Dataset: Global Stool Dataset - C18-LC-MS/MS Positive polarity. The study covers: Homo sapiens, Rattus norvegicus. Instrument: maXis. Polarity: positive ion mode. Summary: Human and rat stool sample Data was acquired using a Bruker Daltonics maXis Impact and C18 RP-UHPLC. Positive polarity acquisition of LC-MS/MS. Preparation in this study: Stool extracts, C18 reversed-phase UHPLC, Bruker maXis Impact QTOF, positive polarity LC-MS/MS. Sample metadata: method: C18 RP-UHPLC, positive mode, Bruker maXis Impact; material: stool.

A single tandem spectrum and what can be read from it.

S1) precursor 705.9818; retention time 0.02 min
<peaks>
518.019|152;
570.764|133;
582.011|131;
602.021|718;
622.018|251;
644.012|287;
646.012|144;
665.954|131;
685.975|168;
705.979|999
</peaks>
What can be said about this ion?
Losses from the precursor: HF to 685.975.
